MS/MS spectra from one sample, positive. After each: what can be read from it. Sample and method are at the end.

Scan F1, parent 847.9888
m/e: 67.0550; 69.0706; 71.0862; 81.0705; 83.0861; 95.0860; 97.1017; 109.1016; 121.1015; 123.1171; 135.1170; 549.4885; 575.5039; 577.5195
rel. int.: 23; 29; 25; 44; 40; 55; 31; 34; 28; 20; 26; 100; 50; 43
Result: Low-mass fragments fit 109.1016 C8H13+, 97.1017 C7H13+, 95.0860 C7H11+, 83.0861 C6H11+, 81.0705 C6H9+, 71.0862 C5H11+, 69.0706 C5H9+, 67.0550 C5H7+. No confident formula. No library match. The spectrum may be mixed. It comes off at 1231 s. Energy setting: 27.5.

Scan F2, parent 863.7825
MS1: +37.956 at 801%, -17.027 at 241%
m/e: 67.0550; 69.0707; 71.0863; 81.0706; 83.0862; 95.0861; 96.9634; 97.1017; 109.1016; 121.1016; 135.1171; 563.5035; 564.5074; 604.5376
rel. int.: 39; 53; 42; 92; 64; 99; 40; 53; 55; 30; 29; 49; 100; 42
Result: Composition C53H103N2O6+; not identified further. Another ion of the same compound would help confirm this. It comes off at 1231 s. Energy setting: 27.5.
Peak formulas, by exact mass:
- 563.5035 = C31H67N2O6+
- 109.1016 = C8H13+
- 97.1017 = C7H13+
- 95.0861 = C7H11+
- 83.0862 = C6H11+
- 81.0706 = C6H9+
- 71.0863 = C5H11+
- 69.0707 = C5H9+
- 67.0550 = C5H7+

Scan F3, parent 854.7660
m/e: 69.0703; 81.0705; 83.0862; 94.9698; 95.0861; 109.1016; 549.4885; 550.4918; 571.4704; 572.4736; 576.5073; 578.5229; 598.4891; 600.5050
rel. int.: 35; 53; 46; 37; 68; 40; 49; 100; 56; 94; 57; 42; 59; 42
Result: Low-mass fragments fit 109.1016 C8H13+, 95.0861 C7H11+, 83.0862 C6H11+, 81.0705 C6H9+, 69.0703 C5H9+. No confident formula. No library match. The spectrum may be mixed. It comes off at 1231 s. Energy setting: 27.5.

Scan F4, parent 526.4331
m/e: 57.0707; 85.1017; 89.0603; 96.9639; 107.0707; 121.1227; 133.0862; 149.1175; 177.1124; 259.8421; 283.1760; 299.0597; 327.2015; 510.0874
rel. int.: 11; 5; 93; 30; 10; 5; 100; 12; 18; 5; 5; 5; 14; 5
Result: Likely formula C27H56O8 ([M+NH4]+, ion C27H60NO8+). It comes off at 1231 s. Energy setting: 27.5.
Peak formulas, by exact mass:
- 283.1760 = C12H27O7+
- 107.0707 = C4H11O3+
- 85.1017 = C6H13+
- 57.0707 = C4H9+
Structure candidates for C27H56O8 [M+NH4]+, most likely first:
- 0.23 CCCCCCCCCCCCCOCCOCCOCCOCCOCCOCCOCCO
- 0.07 CC(C)CCCCCCCCCCOCCOCCOCCOCCOCCOCCOCCO
- 0.04 CCCCCCCCCCCC(C)OCCOCCOCCOCCOCCOCCOCCO (in silico)
- 0.66 none of these

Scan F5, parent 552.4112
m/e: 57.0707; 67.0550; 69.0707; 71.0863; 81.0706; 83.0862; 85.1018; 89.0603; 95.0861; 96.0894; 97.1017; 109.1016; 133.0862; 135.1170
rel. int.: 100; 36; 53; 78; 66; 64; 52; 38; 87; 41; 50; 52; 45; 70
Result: Tentative composition C28H58NO9+. This spectrum alone may not be enough to confirm it. It comes off at 1232 s. Energy setting: 27.5.
Peak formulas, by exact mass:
- 133.0862 = C6H13O3+
- 109.1016 = C8H13+
- 97.1017 = C7H13+
- 95.0861 = C7H11+
- 89.0603 = C4H9O2+
- 85.1018 = C6H13+
- 83.0862 = C6H11+
- 81.0706 = C6H9+
- 71.0863 = C5H11+
- 69.0707 = C5H9+
- 67.0550 = C5H7+
- 57.0707 = C4H9+
Structure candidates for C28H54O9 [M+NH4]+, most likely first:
- 0.10 CCCCCCCCCCCCCOCCOCCOCCOCCOCCOC(=O)CCC(=O)OC (in silico)
- 0.90 none of these

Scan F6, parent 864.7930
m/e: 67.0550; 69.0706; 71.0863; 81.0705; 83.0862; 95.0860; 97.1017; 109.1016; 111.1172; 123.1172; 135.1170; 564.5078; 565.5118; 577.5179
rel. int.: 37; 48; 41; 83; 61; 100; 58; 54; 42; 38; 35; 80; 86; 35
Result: Tentative composition C54H104NO6+. It comes off at 1233 s. Energy setting: 27.5.

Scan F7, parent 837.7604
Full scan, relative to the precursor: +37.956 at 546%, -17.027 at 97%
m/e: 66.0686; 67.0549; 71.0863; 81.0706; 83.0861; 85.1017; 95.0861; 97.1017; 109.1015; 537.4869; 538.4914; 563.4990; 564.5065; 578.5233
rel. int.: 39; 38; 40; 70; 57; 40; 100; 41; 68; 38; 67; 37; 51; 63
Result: Low-mass fragments fit 109.1015 C8H13+, 97.1017 C7H13+, 95.0861 C7H11+, 85.1017 C6H13+, 83.0861 C6H11+, 81.0706 C6H9+, 71.0863 C5H11+, 67.0549 C5H7+. No confident formula. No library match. It comes off at 1234 s. Energy setting: 27.5.

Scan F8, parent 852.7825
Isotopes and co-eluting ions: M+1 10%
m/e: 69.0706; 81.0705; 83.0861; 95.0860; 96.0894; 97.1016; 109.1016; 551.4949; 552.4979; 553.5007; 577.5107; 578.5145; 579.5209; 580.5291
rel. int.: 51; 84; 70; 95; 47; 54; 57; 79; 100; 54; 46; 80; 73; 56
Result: Low-mass fragments fit 109.1016 C8H13+, 97.1016 C7H13+, 95.0860 C7H11+, 83.0861 C6H11+, 81.0705 C6H9+, 69.0706 C5H9+. No confident formula. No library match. It comes off at 1235 s. Energy setting: 27.5.

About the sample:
Sample origin: Homo sapiens
MS platform: Thermo Q Exactive Orbitrap
Material: adipose tissue
Extract: hexane phase (neutral lipids)
Clinical group: healthy
Sample metadata: sample source: Gluteal WAT; chromatography: Reversed phase; Thermo Accucore C18 (150 x 2.1mm,2.6um); extraction phase: HEX
Dataset: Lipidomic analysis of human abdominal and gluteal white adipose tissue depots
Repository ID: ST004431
